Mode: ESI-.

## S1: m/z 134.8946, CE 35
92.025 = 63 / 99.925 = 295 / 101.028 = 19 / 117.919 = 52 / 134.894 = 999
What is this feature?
Likely inorganic or metal-containing ion. tR 9.1 min.

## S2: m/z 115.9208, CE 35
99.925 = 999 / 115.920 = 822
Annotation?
Likely inorganic or metal-containing ion. A better scan would help confirm this. tR 9.2 min.

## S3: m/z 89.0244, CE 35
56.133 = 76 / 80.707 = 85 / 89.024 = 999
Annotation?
Tentative composition C3H5O3-. A better scan would help confirm this. tR 9.2 min.

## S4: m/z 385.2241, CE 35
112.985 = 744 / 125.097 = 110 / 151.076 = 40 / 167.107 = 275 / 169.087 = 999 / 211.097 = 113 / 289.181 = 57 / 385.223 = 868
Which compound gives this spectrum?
Ion C20H33O7-, likely [M-H]- of C20H34O7; structure open. tR 9.2 min.
Peaks:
  m/z 125.097 C8H13O-
  m/z 151.076 C9H11O2-
  m/z 167.107 C10H15O2-
  m/z 169.087 C9H13O3-
  m/z 211.097 C11H15O4-
  m/z 289.181 C18H25O3- loss of C2H8O4
  m/z 385.223 C20H33O7- (precursor)
Candidates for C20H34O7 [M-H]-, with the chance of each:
  CCCCCC(O)C=CC(O)C(CC=CCCCC(=O)O)C(O)CC(=O)O, p=0.28
  not listed, p=0.72

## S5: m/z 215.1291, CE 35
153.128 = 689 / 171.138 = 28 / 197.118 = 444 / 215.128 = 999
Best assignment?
[M-H]- of C11H20O4; best candidate, uncertain: Undecanedioic acid, O=C(O)CCCCCCCCCC(=O)O. tR 9.2 min.
Peaks:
  m/z 153.128 C10H17O- loss of CH2O3
  m/z 171.138 C10H19O2- loss of CO2
  m/z 197.118 C11H17O3- loss of H2O
  m/z 215.128 C11H19O4- (precursor)
Candidates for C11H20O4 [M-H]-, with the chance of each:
  Undecanedioic acid, O=C(O)CCCCCCCCCC(=O)O, p=0.59
  not listed, p=0.41

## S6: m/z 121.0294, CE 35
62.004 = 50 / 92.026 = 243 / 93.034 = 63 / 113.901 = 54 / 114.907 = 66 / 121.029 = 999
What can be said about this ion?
Tentatively 4-hydroxybenzaldehyde, O=Cc1ccc(O)cc1 or a related isomer (C7H6O2, [M-H]-). tR 9.2 min.
Peaks:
  m/z 92.026 C6H4O-•
  m/z 93.034 C6H5O- loss of CO
  m/z 121.029 C7H5O2- (precursor)
Candidates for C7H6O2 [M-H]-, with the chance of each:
  4-hydroxybenzaldehyde, O=Cc1ccc(O)cc1, p=0.41
  3-Hydroxybenzaldehyde, O=Cc1cccc(O)c1, p=0.15
  2-Hydroxybenzaldehyde, O=Cc1ccccc1O, p=0.08
  not listed, p=0.36

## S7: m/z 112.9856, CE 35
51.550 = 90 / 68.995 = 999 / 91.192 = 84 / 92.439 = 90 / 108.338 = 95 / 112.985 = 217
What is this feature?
Ion C2F3O2-, likely [M-H]- of C2HF3O2; structure open. A better scan would help confirm this. tR 9.2 min.
Peaks:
  m/z 68.995 CF3- loss of CO2
  m/z 112.985 C2F3O2- (precursor)
Candidates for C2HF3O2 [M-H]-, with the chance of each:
  Trifluoroacetic acid, O=C(O)C(F)(F)F, p=0.37
  2,2-difluoro-2-hydroxyacetyl fluoride, O=C(F)C(O)(F)F, p=0.21
  difluoromethyl carbonofluoridate, O=C(F)OC(F)F, p=0.03
  not listed, p=0.39

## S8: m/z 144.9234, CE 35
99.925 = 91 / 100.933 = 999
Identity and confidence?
Likely inorganic or metal-containing ion. tR 9.2 min.

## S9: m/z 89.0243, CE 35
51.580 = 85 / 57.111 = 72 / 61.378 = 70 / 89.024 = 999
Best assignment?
Composition C3H5O3-; not identified further. A better scan would help confirm this. tR 9.2 min.

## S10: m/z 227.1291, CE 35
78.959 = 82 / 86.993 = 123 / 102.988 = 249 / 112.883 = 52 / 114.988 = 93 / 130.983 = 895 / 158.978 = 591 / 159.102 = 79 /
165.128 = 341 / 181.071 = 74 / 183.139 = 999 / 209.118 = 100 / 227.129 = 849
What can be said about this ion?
Tentatively the lipid FA 12:2;O2 (C12H20O4, [M-H]-). tR 9.3 min.

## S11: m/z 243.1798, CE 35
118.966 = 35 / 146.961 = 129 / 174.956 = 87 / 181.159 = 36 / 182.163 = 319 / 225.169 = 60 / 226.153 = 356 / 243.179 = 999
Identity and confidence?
Composition C13H24NO3-; not identified further. What was isolated is the M+1 isotope of that ion. tR 9.3 min.

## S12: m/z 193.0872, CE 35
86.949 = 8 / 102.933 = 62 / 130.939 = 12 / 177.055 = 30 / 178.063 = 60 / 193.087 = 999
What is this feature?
Ion C11H13O3-, likely [M-H]- of C11H14O3; structure open. tR 9.3 min.
Peaks:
  m/z 177.055 C10H9O3- loss of CH4
  m/z 178.063 C10H10O3-•
  m/z 193.087 C11H13O3- (precursor)

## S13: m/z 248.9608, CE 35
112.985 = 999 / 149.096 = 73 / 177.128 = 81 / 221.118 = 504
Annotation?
Likely salt cluster ion: C4H2O6F3Na2-. The spectrum may be mixed. tR 9.3 min.

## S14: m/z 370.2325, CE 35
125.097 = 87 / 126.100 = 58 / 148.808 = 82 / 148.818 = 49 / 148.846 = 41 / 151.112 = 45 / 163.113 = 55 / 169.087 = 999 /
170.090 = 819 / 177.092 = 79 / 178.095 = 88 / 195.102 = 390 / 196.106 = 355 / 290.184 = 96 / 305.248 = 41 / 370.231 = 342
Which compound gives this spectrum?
[M-H]- of C20H34O6; best candidate, uncertain: TXB2, CCCCCC(O)C=CC1OC(O)CC(O)C1CC=CCCCC(=O)O. What was isolated is the M+1 isotope of that ion. tR 9.3 min.

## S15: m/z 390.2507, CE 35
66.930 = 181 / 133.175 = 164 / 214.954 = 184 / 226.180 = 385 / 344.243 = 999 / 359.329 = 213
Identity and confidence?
Tentative composition C19H36NO7-. tR 9.3 min.
Peaks:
  m/z 226.180 C13H24NO2-
  m/z 344.243 C18H34NO5- loss of CH2O2

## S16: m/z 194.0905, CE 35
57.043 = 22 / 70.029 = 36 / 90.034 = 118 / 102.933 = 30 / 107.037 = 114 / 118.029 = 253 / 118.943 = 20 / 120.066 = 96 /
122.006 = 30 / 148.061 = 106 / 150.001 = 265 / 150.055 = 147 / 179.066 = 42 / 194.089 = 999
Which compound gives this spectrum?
Composition C11H13O3-; not identified further. What was isolated is the M+1 isotope of that ion. tR 9.3 min.

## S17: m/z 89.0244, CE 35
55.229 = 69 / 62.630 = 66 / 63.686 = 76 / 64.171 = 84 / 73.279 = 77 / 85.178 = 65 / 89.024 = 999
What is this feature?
Composition C3H5O3-; not identified further. A better scan would help confirm this. tR 9.3 min.

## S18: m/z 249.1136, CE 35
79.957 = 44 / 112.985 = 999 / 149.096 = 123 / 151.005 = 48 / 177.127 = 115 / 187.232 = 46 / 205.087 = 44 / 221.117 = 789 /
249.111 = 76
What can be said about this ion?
Ion C14H17O4-, likely [M-H]- of C14H18O4; structure open. tR 9.3 min.
Peaks:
  m/z 149.096 C10H13O-
  m/z 177.127 C12H17O- loss of C2O3
  m/z 205.087 C12H13O3- loss of C2H4O
  m/z 221.117 C13H17O3- loss of CO
  m/z 249.111 C14H17O4- (precursor)

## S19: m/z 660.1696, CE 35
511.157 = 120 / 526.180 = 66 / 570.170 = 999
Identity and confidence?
Formula candidates: C41H26NO8- 0.22. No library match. tR 9.4 min.

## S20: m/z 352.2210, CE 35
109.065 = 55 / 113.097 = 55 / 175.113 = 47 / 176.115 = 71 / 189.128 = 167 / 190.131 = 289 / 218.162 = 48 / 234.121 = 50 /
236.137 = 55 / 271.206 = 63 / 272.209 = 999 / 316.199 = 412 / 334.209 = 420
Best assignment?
Composition C20H31O5-; not identified further. What was isolated is the M+1 isotope of that ion. tR 9.4 min.

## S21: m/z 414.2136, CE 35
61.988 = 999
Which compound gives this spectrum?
Tentative composition C20H32NO8-. A better scan would help confirm this. tR 9.4 min.

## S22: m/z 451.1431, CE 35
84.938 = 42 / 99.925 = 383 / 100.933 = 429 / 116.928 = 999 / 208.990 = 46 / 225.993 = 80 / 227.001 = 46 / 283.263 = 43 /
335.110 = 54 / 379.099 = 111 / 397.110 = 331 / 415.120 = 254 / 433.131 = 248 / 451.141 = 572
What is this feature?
Likely metal adduct ion. tR 9.4 min.

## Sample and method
Sample origin: Homo sapiens
Acquired on: Thermo Fusion Tribrid Orbitrap
Run details: treatment: after FMT-AID; material: colon biopsy; clinical group: ulcerative colitis; factor: Post-FMT; chromatography: Reversed phase; ACQUITY UPLC CSH C18 (100 x 1 mm, 1.7 um); sample source: Biopsy
Data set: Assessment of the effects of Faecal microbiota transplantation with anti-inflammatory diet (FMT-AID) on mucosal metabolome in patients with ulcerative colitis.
